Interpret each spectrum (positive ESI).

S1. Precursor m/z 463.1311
strong (>30%): 223.0636 299.0655 225.0430 207.0320 355.0728
medium (5-30%): 281.0502 266.9962 208.0301 209.0116 300.0607 461.2390 149.0448 226.0450 297.0828 301.0551 248.9951 282.0582 97.0648 224.0673 192.0011 191.0020 345.1600 285.0072 227.0431 235.1720 151.0748 137.0604 298.0822
-> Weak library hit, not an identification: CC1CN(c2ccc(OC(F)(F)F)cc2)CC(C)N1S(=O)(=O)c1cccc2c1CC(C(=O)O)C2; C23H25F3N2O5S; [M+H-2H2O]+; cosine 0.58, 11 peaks. Eluted at 541 s.

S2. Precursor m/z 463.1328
strong (>30%): 299.0621 223.0658 207.0342 225.0428 281.0529
medium (5-30%): 209.0121 191.0049 461.2434 224.0720 265.0255 461.3726 167.0532 266.9960 115.0766 355.0729 356.0820 226.0469 149.0466 271.1111 282.0516 283.0260 300.0655 123.0433 193.0010 95.0854 170.0624 197.0800 227.0457
-> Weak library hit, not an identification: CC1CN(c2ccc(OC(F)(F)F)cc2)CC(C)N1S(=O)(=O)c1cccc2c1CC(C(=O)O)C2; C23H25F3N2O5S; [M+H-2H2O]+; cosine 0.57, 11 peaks. By mass alone: 115.0766 C6H11O2+, 95.0854 C7H11+. Eluted at 541 s.

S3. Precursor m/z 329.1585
strong (>30%): 329.1597 [C14H26NaO7+ (precursor)]
medium (5-30%): 137.0579 [C6H10NaO2+] 197.0775 255.1219 [C11H20NaO5+] 183.0645 [C7H12NaO4+] 113.0609 [C6H9O2+] 327.1411 139.0727 [C6H12NaO2+] 153.0911 [C9H13O2+] 151.1502 327.1713 256.1231 121.0623 [C6H10NaO+] 263.8965 137.0944 [C7H14NaO+] 207.2118 155.1062 115.0751 [C6H11O2+] 101.0609 [C5H9O2+] 121.1062 89.0594 [C4H9O2+] 193.1221 [C12H17O2+] 165.0525 [C7H10NaO3+] 223.2052 149.1334 [C11H17+] 127.0780 223.0963 123.0770
-> Tentative composition C14H26NaO7+. Another ion of the same compound would help confirm this. Confidence 0.76. Eluted at 549 s.

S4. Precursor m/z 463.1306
strong (>30%): 223.0659 281.0537 225.0448 191.0026 299.0622 207.0310 224.0680
medium (5-30%): 265.0191 149.0455 297.0783 355.0702 209.0171 167.0537 282.0549 226.0463 208.0297 300.0619 461.3217 149.0230 123.0801 267.0049 357.0648 330.1537 461.2153 269.0015 356.0759 460.3629 461.2802
-> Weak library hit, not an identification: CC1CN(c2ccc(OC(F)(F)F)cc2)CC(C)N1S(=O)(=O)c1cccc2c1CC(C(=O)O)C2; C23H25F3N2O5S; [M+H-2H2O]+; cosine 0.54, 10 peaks. Eluted at 551 s.

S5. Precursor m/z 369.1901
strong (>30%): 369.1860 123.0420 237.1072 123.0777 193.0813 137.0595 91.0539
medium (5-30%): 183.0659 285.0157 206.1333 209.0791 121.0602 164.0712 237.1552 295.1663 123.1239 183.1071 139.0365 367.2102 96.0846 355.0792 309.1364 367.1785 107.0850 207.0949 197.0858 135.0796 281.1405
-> By mass alone: 91.0539 C7H7+. Eluted at 550 s.

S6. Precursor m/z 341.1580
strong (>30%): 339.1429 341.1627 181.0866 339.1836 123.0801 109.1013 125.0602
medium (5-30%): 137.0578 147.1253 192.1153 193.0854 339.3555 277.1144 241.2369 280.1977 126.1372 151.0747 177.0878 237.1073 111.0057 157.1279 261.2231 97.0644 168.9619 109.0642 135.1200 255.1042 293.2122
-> Tentative composition C16H22N4NaO3+. Another ion of the same compound would help confirm this. Eluted at 541 s.

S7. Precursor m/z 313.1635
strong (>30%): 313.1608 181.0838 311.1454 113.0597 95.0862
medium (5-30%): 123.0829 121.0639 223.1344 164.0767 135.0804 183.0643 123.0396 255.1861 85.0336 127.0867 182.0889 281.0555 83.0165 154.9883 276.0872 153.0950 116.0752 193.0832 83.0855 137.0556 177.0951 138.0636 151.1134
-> By mass alone: 95.0862 C7H11+, 83.0855 C6H11+. Eluted at 552 s.

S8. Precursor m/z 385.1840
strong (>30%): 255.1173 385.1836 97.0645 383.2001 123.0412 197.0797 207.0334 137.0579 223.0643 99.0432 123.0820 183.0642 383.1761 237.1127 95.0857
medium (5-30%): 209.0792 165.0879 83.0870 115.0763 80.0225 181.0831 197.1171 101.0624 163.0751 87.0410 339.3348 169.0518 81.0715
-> By mass alone: 115.0763 C6H11O2+, 95.0857 C7H11+. Eluted at 554 s.

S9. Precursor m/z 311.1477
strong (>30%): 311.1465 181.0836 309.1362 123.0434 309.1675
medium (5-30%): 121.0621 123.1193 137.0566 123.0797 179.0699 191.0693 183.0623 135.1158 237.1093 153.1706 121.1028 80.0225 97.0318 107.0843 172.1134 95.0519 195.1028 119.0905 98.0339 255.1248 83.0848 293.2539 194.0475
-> Tentative composition C14H24NaO6+. This scan alone may not settle the call. Eluted at 546 s.

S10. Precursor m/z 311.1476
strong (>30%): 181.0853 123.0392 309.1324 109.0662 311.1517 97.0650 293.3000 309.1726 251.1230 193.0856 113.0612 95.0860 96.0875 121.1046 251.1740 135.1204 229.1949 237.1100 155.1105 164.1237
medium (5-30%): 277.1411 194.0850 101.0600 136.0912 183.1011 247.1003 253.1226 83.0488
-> By mass alone: 109.0662 C7H9O+, 95.0860 C7H11+. Eluted at 550 s.

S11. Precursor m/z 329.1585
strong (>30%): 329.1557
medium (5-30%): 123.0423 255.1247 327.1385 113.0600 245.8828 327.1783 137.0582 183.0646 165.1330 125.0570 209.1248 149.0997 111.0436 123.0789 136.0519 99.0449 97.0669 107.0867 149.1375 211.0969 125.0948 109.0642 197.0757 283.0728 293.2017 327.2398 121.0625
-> By mass alone: 107.0867 C8H11+, 99.0449 C5H7O2+. Eluted at 551 s.

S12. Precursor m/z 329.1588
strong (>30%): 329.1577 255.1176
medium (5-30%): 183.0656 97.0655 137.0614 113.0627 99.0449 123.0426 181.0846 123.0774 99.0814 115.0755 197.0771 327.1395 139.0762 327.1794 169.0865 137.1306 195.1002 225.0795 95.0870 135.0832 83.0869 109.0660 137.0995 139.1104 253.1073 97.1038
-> Tentative composition C14H26NaO7+. Another ion of the same compound would help confirm this. Eluted at 550 s.

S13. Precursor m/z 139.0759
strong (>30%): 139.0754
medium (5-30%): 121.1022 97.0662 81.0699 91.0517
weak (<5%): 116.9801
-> Likely formula C8H10O2 ([M+H]+, ion C8H11O2+). Eluted at 554 s.

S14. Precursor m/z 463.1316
strong (>30%): 223.0655 299.0603 207.0328 225.0444 355.0698 281.0532
medium (5-30%): 300.0659 285.0138 265.0194 283.0300 297.0837 461.3582 461.2342 349.2048 227.0228 224.0695 248.9861 375.2103 371.0977 337.1572 99.0448 282.0481 356.0757 284.0304 139.0784 180.9789 123.0415 167.0611
-> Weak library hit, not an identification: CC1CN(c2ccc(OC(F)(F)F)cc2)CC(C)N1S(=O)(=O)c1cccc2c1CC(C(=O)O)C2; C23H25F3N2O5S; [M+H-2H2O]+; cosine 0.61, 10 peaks. By mass alone: 99.0448 C5H7O2+. Eluted at 542 s.

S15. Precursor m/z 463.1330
strong (>30%): 223.0652 225.0433 299.0660 207.0315 281.0540 461.2456 355.0720 191.0021 297.0849
medium (5-30%): 224.0659 123.0817 123.0420 265.0163 111.0826 298.0838 209.0314 226.0431 461.3400 300.0682 268.9816 209.0174 197.0853 215.1312 208.0309 167.0552 283.0381 285.0091 91.0549
-> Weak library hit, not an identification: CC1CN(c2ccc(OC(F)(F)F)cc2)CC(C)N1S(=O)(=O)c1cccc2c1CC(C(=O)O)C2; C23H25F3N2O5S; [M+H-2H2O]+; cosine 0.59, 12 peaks. By mass alone: 123.0817 C8H11O+, 91.0549 C7H7+. Eluted at 544 s.

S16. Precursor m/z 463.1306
strong (>30%): 223.0666 299.0655 225.0438 207.0347 191.0028 355.0696 209.0137
medium (5-30%): 461.2379 281.0530 282.0520 208.0315 224.0633 111.0804 356.0639 297.0863 123.0819 123.0386 461.3277 301.0653 248.9875 167.0610 107.0884 300.0633 99.0446 193.0873 115.0761 168.0571 197.0842
-> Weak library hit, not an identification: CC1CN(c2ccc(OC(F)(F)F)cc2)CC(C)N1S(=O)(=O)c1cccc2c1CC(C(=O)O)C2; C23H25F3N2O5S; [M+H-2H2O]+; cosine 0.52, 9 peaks. By mass alone: 123.0819 C8H11O+, 115.0761 C6H11O2+. Eluted at 543 s.

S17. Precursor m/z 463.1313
strong (>30%): 299.0634 207.0320 225.0455 223.0648 281.0515 355.0727 191.0023
medium (5-30%): 208.0339 300.0695 461.3232 255.1220 265.0257 461.2489 205.0193 277.1411 123.0466 226.0421 405.2613 213.1105 283.0302 224.0593 356.1015 167.0596 359.0227 160.9538 111.0830 137.0563 249.1134
-> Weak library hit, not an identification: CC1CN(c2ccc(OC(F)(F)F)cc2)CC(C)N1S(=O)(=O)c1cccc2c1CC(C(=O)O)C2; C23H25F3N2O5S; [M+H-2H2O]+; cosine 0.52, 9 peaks. Eluted at 549 s.

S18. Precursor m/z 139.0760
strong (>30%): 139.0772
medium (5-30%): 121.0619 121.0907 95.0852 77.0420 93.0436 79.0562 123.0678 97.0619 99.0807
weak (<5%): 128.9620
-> Likely formula C8H10O2 ([M+H]+, ion C8H11O2+). Eluted at 544 s.

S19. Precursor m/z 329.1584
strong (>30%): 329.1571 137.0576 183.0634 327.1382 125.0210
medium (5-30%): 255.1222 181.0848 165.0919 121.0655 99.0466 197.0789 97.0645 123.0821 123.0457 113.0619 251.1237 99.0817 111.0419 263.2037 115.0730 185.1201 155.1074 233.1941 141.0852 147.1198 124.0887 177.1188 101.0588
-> Tentative composition C14H26NaO7+. Another ion of the same compound would help confirm this. Eluted at 548 s.

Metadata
Organism: Eggerthella lenta
Acquired on: maXis
Preparation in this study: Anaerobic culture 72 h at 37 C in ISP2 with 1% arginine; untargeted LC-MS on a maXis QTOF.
Sample metadata: strain: AN51LG; setting: anaerobic, 37 C; method: maXis; time: 72 h; medium: ISP2 with 1% arginine
Data set: UCSF E lenta cultures of 30 isolates
Keywords: culture
Repository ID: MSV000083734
